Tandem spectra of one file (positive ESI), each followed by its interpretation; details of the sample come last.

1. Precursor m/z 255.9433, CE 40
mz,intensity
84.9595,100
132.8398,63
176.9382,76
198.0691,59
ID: Reads as inorganic or metal-containing ion. Observed at 592 s.

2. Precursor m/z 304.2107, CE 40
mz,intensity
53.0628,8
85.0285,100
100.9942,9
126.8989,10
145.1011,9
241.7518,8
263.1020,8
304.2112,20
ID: Candidate ion formulas, none certain: C15H30NO5+ (47% of fragment height). Observed at 542 s.

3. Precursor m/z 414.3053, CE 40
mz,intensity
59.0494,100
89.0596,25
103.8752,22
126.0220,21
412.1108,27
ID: Unassigned. Observed at 548 s.

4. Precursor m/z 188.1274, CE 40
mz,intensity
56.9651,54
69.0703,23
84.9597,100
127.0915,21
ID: The ion is C9H18NO3+. A better scan would help confirm this. Much of the strong signal is not assigned to this ion. Observed at 529 s.

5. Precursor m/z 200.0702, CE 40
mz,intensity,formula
55.9347,25,
72.9373,6,
90.9478,6,
114.9720,5,
125.9609,3,
128.0494,7,C9H6N+ (*c1ccc2ccccc2n1)
128.9509,11,
135.9455,3,
146.0600,12,C9H8NO+ (loss of C3H2O)
146.9615,17,
153.9560,9,
154.0648,55,C11H8N+ (loss of CH2O2)
155.0689,3,
156.0807,8,C11H10N+ (loss of CO2)
158.9607,3,
176.9718,2,
182.0599,100,C12H8NO+ (loss of H2O)
183.0636,8,
200.0708,78,C12H10NO2+ precursor
ID: [M+H]+ of C12H9NO2, probably 3-quinolin-2-ylprop-2-enoic acid, O=C(O)C=Cc1ccc2ccccc2n1. Observed at 576 s.
Possible structures for C12H9NO2 [M+H]+ (probability): 3-quinolin-2-ylprop-2-enoic acid, O=C(O)C=Cc1ccc2ccccc2n1: 0.71; something else: 0.29

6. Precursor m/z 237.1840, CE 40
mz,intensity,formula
69.0337,20,C4H5O+
113.0595,100,C6H9O2+
116.8355,16,
163.1216,16,
190.9621,23,
203.0195,15,
ID: Tentative composition C15H25O2+. Observed at 523 s.

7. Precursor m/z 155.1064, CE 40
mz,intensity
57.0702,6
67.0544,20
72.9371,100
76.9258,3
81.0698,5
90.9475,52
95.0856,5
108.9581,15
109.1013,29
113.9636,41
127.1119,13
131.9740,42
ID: C9H15O2+; most likely C9H14O2 as [M+H]+. No structure assigned. Much of the strong signal is not assigned to this ion. The spectrum may be mixed. Observed at 590 s.

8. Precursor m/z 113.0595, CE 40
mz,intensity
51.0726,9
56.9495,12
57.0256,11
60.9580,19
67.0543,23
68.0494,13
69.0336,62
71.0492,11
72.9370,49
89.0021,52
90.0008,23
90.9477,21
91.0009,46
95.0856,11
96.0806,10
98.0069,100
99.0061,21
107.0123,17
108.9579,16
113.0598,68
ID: Tentative composition C6H9O2+. This spectrum alone may not be enough to confirm it. Much of the strong signal is not assigned to this ion. The spectrum may be mixed. Observed at 523 s.

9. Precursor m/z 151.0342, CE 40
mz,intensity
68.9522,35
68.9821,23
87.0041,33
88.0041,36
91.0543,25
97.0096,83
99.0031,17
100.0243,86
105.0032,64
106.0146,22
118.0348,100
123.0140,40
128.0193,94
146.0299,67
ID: Likely magnesium adduct ion: MgC5H7N2O2+. Observed at 547 s.

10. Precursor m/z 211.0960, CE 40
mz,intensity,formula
88.9525,32,
95.0491,8,C6H7O+
104.9379,4,
105.0335,100,C7H5O+ benzoyl
106.9630,7,
149.0592,57,C9H9O2+ (*CCOC(=O)c1ccccc1)
ID: [M+H]+ of C11H14O4, probably 2-(2-Hydroxyethoxy)ethyl benzoate, O=C(OCCOCCO)c1ccccc1. Likely class: Benzene and substituted derivatives. Observed at 586 s.
Possible structures for C11H14O4 [M+H]+ (probability): 2-(2-Hydroxyethoxy)ethyl benzoate, O=C(OCCOCCO)c1ccccc1: 0.73; something else: 0.27

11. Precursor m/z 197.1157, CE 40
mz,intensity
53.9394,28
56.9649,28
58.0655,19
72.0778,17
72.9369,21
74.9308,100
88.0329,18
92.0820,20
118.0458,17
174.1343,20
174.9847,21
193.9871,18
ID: No confident match or formula. Observed at 525 s.

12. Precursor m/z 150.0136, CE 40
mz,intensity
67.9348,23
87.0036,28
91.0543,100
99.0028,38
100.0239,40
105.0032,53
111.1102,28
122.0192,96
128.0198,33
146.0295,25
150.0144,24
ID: Neutral losses: CO to 122.0192. Observed at 569 s.

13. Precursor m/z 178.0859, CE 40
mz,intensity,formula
55.9347,5,
56.9649,5,
90.9480,4,
132.0805,100,C9H10N+ (loss of CH2O2)
178.0859,6,C10H12NO2+ precursor
ID: C10H12NO2+; most likely C10H11NO2 as [M+H]+. No structure assigned. Observed at 546 s.
Possible structures for C10H11NO2 [M+H]+ (probability): NC1(C(=O)O)Cc2ccccc2C1: 0.05; Cc1cc2c(cn1)CC(C(=O)O)C2: 0.04; 1,2,3,4-Tetrahydroisoquinoline-3-carboxylic acid, O=C(O)C1Cc2ccccc2CN1: 0.03; something else: 0.88

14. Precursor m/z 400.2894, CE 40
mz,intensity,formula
52.9004,18,
59.0493,100,C3H7O+
89.0595,79,C4H9O2+
123.9780,17,
127.0801,21,
128.8675,17,
ID: Tentative composition C18H42NO8+. A better scan would help confirm this. Observed at 528 s.
Possible structures for C18H38O8 [M+NH4]+ (probability): 1,4-bis[2-[2-(2-methoxyethoxy)ethoxy]ethoxy]butane, COCCOCCOCCOCCCCOCCOCCOCCOC: 0.15; COCCOCCOCCOCCOCCOCCOCCOC(C)C: 0.04; something else: 0.81

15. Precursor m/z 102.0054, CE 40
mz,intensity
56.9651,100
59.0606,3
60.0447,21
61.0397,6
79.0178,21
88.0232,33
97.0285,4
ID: No annotation. The spectrum may be mixed. Observed at 551 s.

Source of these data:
Organism or sample type: Canis lupus familiaris
MS platform: Thermo Q Exactive Orbitrap
Material: serum
Sample: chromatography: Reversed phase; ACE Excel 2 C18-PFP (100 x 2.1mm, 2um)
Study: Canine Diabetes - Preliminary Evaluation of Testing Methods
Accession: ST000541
